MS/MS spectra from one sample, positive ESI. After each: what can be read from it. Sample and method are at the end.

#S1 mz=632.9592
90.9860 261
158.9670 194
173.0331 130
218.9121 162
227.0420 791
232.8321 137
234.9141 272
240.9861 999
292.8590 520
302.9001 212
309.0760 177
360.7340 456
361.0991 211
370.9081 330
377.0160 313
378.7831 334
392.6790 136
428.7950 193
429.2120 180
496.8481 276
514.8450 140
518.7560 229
Reads as inorganic or metal-containing ion. Estimated probability 0.65. Retention time: 386 s.

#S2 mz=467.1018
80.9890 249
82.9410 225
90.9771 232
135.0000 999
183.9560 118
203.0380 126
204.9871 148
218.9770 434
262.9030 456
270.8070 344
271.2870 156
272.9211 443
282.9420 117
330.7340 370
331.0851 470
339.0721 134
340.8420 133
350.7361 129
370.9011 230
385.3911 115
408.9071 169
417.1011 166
Reads as inorganic or metal-containing ion. Estimated probability 0.65. Retention time: 386 s.

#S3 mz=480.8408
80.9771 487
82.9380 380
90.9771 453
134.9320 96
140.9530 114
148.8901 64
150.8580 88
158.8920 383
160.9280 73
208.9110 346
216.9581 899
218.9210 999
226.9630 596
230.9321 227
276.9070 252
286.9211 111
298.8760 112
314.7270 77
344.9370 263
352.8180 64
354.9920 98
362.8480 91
Reads as inorganic or metal-containing ion. Estimated probability 0.65. Retention time: 386 s.

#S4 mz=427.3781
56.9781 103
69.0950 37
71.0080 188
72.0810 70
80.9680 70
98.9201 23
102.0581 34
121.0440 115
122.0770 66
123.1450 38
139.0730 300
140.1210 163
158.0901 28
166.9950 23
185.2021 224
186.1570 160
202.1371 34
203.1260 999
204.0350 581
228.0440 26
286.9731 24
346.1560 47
Ion formula C26H51O4+; adduct and structure open. A better scan would help confirm this. Much of the strong signal is not assigned to this ion. Retention time: 386 s.

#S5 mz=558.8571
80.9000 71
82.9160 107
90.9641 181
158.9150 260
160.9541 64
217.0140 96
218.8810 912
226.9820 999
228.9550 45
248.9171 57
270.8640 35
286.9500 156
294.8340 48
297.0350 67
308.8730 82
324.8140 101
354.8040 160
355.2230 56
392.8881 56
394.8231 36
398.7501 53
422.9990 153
Reads as inorganic or metal-containing ion. Estimated probability 0.65. Retention time: 386 s.

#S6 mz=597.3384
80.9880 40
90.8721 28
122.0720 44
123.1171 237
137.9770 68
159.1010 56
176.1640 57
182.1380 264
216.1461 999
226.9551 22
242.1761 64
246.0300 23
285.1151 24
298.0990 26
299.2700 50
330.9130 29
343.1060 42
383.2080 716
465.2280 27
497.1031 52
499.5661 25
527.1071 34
Not annotated. Retention time: 387 s.

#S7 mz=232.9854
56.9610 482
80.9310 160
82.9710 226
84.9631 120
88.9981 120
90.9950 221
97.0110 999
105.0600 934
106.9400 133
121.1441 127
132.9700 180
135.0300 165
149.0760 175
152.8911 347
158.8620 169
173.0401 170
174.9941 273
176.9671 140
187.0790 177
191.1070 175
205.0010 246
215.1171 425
Unknown. Retention time: 387 s.

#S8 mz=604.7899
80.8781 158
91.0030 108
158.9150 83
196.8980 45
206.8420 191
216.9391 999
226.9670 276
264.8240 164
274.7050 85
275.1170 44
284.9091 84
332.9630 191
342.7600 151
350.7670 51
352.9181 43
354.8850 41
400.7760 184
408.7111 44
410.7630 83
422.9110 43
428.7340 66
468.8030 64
Reads as inorganic or metal-containing ion. Estimated probability 0.65. Retention time: 389 s.

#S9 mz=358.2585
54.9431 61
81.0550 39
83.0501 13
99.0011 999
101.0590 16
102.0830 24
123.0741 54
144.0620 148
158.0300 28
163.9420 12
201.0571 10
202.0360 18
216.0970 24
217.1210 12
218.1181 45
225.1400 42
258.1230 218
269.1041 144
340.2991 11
Best ion formula, uncertain: C19H36NO5+. A better scan would help confirm this. Much of the strong signal is not assigned to this ion. Retention time: 389 s.

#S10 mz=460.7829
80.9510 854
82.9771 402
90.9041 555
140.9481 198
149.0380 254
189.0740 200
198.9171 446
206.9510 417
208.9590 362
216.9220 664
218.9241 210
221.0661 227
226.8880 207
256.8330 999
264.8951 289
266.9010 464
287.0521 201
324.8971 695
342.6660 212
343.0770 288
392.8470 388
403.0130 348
Reads as inorganic or metal-containing ion. Estimated probability 0.65. Retention time: 389 s.

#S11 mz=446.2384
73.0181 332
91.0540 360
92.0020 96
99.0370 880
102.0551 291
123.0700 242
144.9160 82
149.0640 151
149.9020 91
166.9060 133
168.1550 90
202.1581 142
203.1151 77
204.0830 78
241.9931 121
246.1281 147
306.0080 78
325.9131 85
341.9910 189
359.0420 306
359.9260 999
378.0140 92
No confident match or formula. Retention time: 389 s.

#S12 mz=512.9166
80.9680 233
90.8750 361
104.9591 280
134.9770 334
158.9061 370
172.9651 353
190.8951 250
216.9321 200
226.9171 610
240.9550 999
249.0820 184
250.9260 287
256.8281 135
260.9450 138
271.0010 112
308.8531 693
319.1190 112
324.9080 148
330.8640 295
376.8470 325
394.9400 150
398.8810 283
Reads as inorganic or metal-containing ion. Estimated probability 0.65. Retention time: 389 s.

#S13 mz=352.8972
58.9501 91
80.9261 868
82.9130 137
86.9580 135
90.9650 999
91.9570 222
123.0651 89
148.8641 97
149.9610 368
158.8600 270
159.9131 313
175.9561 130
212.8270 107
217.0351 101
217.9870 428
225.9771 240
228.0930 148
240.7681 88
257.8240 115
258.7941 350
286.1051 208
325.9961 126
Reads as inorganic or metal-containing ion. Estimated probability 0.65. Retention time: 389 s.

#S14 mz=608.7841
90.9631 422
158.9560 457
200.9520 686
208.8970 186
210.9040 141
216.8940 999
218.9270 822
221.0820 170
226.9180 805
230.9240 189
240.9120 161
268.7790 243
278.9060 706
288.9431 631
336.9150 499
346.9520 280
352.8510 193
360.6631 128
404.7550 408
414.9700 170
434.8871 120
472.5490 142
Reads as inorganic or metal-containing ion. Estimated probability 0.65. Retention time: 390 s.

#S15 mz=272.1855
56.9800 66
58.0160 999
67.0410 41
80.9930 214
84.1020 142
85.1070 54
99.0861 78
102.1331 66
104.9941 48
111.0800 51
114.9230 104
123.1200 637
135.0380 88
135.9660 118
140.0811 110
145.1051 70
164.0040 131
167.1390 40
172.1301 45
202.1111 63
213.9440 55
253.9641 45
Ion formula C14H26NO4+; adduct and structure open. A better scan would help confirm this. Much of the strong signal is not assigned to this ion. Retention time: 390 s.

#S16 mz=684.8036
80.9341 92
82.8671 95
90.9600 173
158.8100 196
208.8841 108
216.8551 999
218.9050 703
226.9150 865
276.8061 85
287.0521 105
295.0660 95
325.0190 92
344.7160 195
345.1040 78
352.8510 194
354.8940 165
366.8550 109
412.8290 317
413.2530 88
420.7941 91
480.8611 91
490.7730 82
Reads as inorganic or metal-containing ion. Estimated probability 0.65. Retention time: 390 s.

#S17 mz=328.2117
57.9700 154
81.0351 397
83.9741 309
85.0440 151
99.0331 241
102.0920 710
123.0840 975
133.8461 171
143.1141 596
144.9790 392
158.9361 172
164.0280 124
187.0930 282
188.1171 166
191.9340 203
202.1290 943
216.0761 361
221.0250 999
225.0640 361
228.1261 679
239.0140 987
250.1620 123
Best ion formula, uncertain: C17H30NO5+. Much of the strong signal is not assigned to this ion. Retention time: 390 s.

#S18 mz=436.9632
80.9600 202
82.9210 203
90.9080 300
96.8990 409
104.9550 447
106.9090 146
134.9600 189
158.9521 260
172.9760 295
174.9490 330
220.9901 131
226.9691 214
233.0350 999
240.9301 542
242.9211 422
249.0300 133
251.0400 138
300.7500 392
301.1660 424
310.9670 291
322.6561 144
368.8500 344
Reads as inorganic or metal-containing ion. Estimated probability 0.65. Retention time: 391 s.

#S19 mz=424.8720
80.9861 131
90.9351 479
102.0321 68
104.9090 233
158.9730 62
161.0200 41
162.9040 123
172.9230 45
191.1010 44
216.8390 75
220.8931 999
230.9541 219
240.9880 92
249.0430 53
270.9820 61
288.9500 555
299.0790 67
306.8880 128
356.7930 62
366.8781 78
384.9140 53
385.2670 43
Reads as inorganic or metal-containing ion. Estimated probability 0.65. Retention time: 391 s.

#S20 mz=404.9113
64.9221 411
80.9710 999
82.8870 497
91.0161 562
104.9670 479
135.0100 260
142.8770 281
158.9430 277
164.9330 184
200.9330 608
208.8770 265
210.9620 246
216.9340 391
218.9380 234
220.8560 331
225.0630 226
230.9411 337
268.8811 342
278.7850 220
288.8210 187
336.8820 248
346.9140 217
Reads as inorganic or metal-containing ion. Estimated probability 0.65. Retention time: 391 s.

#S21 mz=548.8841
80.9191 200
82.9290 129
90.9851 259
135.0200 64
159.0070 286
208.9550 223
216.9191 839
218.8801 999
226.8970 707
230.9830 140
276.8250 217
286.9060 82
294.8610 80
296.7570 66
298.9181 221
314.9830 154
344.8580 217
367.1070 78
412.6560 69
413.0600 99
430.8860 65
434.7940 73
Reads as inorganic or metal-containing ion. Estimated probability 0.65. Retention time: 393 s.

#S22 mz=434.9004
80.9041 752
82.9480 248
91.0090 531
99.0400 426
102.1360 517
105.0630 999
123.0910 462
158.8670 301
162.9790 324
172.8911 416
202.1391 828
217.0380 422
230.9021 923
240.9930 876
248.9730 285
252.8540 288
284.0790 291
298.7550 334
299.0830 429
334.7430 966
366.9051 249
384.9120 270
Unknown. Retention time: 394 s.

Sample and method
Organism: Homo sapiens
Acquired on: Orbitrap Eclipse
This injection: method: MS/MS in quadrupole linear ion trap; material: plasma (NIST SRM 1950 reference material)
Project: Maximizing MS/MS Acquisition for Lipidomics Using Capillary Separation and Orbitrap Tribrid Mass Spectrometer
Tags: lipidomics, nanoLC, tribrid instrument
Repository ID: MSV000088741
